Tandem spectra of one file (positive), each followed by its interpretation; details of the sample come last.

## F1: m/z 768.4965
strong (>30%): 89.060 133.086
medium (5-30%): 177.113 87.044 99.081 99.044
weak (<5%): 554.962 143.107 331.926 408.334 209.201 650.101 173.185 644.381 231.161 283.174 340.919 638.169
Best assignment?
Ion C34H74NO17+, likely [M+NH4]+ of C34H70O17; structure open. Class: Organooxygen compounds. Retention 355 s.
Structure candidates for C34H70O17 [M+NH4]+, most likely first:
- CCC(CO)(COCCOCCOCCOCCOCCOCCOCCO)COCCOCCOCCOCCOCCOCCOCCO (in silico), p=7%
- CCC(COCCOCCOCCOCCO)(COCCOCCOCCOCCOCCO)COCCOCCOCCOCCOCCO (in silico), p=4%
- none of these, p=89%

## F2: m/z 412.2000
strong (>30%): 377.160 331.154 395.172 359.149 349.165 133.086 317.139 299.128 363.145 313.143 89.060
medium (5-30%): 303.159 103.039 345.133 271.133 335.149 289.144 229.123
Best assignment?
Low-mass fragments fit 133.086 C6H13O3+, 103.039 C4H7O3+, 89.060 C4H9O2+. No confident formula. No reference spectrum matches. Retention 355 s.

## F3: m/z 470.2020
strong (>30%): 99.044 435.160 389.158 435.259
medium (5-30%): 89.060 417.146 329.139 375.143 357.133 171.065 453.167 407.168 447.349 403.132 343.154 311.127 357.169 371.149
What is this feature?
Ion C22H32NO10+, likely [M+NH4]+ of C22H28O10; structure open. Retention 357 s.

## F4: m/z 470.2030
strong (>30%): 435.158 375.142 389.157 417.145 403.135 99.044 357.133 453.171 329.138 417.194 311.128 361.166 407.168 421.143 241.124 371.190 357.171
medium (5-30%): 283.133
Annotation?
Ion C22H32NO10+, likely [M+NH4]+ of C22H28O10; structure open. Retention 358 s.

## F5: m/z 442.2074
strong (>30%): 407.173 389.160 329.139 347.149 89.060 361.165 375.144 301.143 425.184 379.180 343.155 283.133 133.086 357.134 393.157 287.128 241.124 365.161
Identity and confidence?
Ion C21H32NO9+, likely [M+NH4]+ of C21H28O9; structure open. Retention 358 s.

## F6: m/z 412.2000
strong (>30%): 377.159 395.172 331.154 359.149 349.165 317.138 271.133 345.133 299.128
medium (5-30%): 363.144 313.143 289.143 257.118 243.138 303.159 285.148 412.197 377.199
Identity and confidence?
No confident formula. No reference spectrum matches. Retention 361 s.

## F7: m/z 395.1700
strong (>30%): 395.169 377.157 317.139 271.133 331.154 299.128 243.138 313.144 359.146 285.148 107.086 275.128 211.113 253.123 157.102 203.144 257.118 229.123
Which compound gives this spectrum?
Losses from the precursor: CH2O2 + H2O to 331.154. Fragments: 331.154 C19H23O5+, 317.139 C18H21O5+, 271.133 C17H19O3+. Ion C20H27O8+, likely [M+H]+ of C20H26O8; structure open. Retention 377 s.

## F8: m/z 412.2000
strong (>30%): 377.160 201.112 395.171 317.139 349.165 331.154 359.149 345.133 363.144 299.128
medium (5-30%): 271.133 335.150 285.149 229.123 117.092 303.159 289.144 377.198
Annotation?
Low-mass fragments fit 117.092 C6H13O2+. No confident formula. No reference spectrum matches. Retention 378 s.

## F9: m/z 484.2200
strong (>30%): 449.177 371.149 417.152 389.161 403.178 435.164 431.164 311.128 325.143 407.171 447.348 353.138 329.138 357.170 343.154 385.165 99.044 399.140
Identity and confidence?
Ion C23H34NO10+, likely [M+NH4]+ of C23H30O10; structure open. Retention 379 s.

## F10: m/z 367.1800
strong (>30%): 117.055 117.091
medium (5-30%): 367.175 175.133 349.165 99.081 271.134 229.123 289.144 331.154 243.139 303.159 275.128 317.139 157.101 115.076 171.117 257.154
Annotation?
Low-mass fragments fit 117.091 C6H13O2+, 117.055 C5H9O3+, 99.081 C6H11O+. No confident formula. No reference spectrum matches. Retention 380 s.

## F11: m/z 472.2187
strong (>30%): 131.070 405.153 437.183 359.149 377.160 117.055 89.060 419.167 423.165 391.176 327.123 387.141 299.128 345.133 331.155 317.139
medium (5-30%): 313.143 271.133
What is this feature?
Losses from the precursor: H2O + NH3 to 437.183. Ion C22H34NO10+, likely [M+NH4]+ of C22H30O10; structure open. Retention 383 s.

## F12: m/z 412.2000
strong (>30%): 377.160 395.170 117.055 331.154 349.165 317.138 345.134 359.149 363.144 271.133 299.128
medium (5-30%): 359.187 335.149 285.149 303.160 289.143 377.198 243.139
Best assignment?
Low-mass fragments fit 117.055 C5H9O3+. No confident formula. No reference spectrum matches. Retention 384 s.

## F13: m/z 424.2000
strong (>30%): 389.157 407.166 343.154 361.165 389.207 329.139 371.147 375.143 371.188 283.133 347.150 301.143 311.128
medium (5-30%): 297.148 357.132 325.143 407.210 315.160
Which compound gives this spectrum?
No confident formula. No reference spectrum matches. Retention 385 s.

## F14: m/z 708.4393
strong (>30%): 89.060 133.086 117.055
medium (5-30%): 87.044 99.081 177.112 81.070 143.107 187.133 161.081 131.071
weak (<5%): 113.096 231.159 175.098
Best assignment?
Assigned ions: 133.086 C6H13O3+, 117.055 C5H9O3+, 89.060 C4H9O2+, 87.044 C4H7O2+. Ion formula probably C31H66NO16+. Retention 385 s.

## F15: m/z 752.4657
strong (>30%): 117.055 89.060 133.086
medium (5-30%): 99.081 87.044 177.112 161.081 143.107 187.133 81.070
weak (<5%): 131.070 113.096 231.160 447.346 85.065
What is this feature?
Ion formula probably C33H70NO17+. Retention 387 s.

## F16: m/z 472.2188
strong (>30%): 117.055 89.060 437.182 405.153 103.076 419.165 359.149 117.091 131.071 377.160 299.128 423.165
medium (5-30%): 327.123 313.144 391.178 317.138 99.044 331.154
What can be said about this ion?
Losses from the precursor: H2O + NH3 to 437.182. Ion C22H34NO10+, likely [M+NH4]+ of C22H30O10; structure open. Retention 391 s.

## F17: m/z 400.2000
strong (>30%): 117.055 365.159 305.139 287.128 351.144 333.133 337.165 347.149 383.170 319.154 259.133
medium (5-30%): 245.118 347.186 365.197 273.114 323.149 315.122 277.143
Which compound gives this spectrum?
Low-mass fragments fit 117.055 C5H9O3+. No confident formula. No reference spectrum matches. Retention 392 s.

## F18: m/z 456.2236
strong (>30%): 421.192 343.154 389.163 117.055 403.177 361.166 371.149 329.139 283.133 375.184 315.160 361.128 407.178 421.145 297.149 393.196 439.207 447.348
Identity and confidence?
Ion C22H34NO9+, likely [M+NH4]+ of C22H30O9; structure open. Retention 393 s.

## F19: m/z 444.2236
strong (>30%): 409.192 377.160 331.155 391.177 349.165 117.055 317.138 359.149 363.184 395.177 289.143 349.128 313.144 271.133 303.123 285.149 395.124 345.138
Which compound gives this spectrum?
Ion C21H34NO9+, likely [M+NH4]+ of C21H30O9; structure open. Retention 394 s.

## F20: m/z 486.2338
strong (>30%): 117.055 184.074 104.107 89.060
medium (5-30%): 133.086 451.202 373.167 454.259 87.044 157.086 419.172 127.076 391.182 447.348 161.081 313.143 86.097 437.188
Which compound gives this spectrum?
Low-mass fragments fit 117.055 C5H9O3+, 104.107 C5H14NO+, 89.060 C4H9O2+. Candidate ion formulas, none certain: C24H40NO5S2+ (score 0.14, explains 79%). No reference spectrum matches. Retention 396 s.

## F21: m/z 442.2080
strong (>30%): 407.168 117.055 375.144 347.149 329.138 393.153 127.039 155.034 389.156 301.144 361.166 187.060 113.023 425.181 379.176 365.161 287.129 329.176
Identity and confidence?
Losses from the precursor: NH3 to 425.181. Assigned ions: 375.144 C20H23O7+, 347.149 C19H23O6+, 329.138 C19H21O5+, 117.055 C5H9O3+. The ion is C21H32NO9+. Retention 396 s.

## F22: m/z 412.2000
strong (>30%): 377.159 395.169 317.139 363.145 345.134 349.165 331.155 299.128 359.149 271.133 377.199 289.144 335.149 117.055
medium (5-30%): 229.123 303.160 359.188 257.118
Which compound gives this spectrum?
Low-mass fragments fit 117.055 C5H9O3+. No confident formula. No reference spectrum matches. Retention 398 s.

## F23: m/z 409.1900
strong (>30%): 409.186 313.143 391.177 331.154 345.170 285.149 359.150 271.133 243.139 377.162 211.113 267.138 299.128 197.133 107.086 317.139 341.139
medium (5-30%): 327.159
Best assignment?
Reads as calcium adduct ion (CaC17H36NO5Cl+). Retention 401 s.

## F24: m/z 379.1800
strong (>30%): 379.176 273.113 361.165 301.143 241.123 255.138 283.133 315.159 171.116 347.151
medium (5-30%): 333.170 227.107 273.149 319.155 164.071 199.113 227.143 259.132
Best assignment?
Reads as calcium adduct ion (CaC16H34NO4Cl+). Retention 402 s.

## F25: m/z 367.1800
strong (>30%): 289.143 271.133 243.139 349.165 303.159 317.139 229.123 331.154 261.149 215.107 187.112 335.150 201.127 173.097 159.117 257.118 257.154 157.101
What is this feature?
Reads as calcium adduct ion (CaC18H31O5+). Retention 402 s.

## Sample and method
Source given for the study: environmental samples
MS platform: Q Exactive
Sample: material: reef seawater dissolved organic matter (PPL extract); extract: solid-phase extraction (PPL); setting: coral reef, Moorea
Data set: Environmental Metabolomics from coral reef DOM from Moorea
